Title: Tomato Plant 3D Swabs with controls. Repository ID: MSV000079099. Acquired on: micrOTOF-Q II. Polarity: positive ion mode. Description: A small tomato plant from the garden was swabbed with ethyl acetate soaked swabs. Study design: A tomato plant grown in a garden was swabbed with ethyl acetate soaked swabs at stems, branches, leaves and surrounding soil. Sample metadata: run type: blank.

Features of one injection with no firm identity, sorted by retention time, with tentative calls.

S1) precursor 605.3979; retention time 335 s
207.0637 ... 5 C9H12NaO4+
225.0761 ... 17
321.1284 ... 5
433.2532 ... 15 C23H38NaO6+ (C10H20O2 lost)
493.2779 ... 12 C25H42NaO8+ (C8H16 lost)
545.3789 ... 37 C31H54NaO6+ (C2H4O2 lost)
546.3806 ... 9
602.4359 ... 10
603.4390 ... 6
605.4007 ... 100 C33H58NaO8+ precursor
-> Tentative composition C33H58NaO8+.

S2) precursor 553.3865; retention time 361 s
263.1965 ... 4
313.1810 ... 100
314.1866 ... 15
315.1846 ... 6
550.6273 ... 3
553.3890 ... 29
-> Tentative composition C30H58NaO5S+. A better scan would help confirm this.
Ranked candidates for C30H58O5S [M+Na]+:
Didodecyl 3,3'-sulphinylbispropionate, CCCCCCCCCCCCOC(=O)CC[S+]([O-])CCC(=O)OCCCCCCCCCCCC (0.20)
something else (0.80)

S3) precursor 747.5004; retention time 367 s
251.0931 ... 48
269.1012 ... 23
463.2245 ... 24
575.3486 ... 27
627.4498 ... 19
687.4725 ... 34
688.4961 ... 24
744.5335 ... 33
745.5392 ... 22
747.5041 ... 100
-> Tentative composition C41H72NaO10+.

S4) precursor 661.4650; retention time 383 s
225.0784 ... 14 C11H13O5+
377.1985 ... 6 C19H30NaO6+
489.3185 ... 12 C27H46NaO6+ (C10H20O2 lost)
549.3422 ... 20 C29H50NaO8+ (C8H16 lost)
550.3293 ... 8
601.4503 ... 15
602.4473 ... 14
658.4929 ... 18
659.5101 ... 8
661.4672 ... 100 C37H66NaO8+ precursor
-> Ion C37H66NaO8+, likely [M+Na]+ of C37H66O8; structure open. A better scan would help confirm this.

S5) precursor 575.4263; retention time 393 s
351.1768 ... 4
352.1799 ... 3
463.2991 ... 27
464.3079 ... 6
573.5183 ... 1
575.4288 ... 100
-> Tentative composition C33H60NaO6+. A better scan would help confirm this.

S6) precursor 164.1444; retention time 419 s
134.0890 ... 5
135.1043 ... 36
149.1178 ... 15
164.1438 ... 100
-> Ion C11H18N+, likely [M+H]+ of C11H17N; structure open.
Ranked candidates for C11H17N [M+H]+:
2-(5-ethylcyclohexa-1,5-dien-1-yl)-N-methylethenamine, CCC1=CC(C=CNC)=CCC1 (0.18)
2,6-dipropylpyridine, CCCc1cccc(CCC)n1 (0.05)
N,N-diethyl-3-methylaniline, CCN(CC)c1cccc(C)c1 (0.05)
something else (0.72)

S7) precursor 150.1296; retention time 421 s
120.0808 ... 1
122.0991 ... 1
134.0961 ... 7 C9H12N+ (CH4 lost)
135.1046 ... 45
136.1078 ... 5
150.1291 ... 100 C10H16N+ precursor
-> Tentative composition C10H16N+.

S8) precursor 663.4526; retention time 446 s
327.0763 ... 33 C18H16O4P+
383.1386 ... 69 C22H24O4P+
439.2100 ... 71 C26H32O4P+
495.2654 ... 100 C30H40O4P+ (C12H24 lost)
496.2652 ... 49
537.3860 ... 17
538.4070 ... 13
551.3242 ... 43
552.3285 ... 19
607.3732 ... 14
-> [M+H]+ of C42H63O4P, probably Tris(2,4-di-tert-butylphenyl)phosphate, CC(C)(C)c1ccc(OP(=O)(Oc2ccc(C(C)(C)C)cc2C(C)(C)C)Oc2ccc(C(C)(C)C)cc2C(C)(C)C)c(C(C)(C)C)c1. A better scan would help confirm this.
Ranked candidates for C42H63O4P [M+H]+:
Tris(2,4-di-tert-butylphenyl)phosphate, CC(C)(C)c1ccc(OP(=O)(Oc2ccc(C(C)(C)C)cc2C(C)(C)C)Oc2ccc(C(C)(C)C)cc2C(C)(C)C)c(C(C)(C)C)c1 (0.79)
tris(3,5-ditert-butylphenyl) phosphate, CC(C)(C)c1cc(OP(=O)(Oc2cc(C(C)(C)C)cc(C(C)(C)C)c2)Oc2cc(C(C)(C)C)cc(C(C)(C)C)c2)cc(C(C)(C)C)c1 (0.03)
something else (0.18)

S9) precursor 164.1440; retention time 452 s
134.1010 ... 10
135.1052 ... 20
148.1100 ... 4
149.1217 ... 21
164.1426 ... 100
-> Ion C11H18N+, likely [M+H]+ of C11H17N; structure open.

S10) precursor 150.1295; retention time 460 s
120.0803 ... 3 C8H10N+ (C2H6 lost)
122.0928 ... 1
134.0966 ... 8 C9H12N+ (CH4 lost)
135.1045 ... 49
136.1068 ... 6
150.1284 ... 100 C10H16N+ precursor
-> Tentative composition C10H16N+.

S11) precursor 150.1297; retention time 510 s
120.0811 ... 2
122.0969 ... 1
134.0956 ... 8 C9H12N+ (CH4 lost)
135.1045 ... 52
136.1078 ... 8
150.1287 ... 100 C10H16N+ precursor
-> Tentative composition C10H16N+.
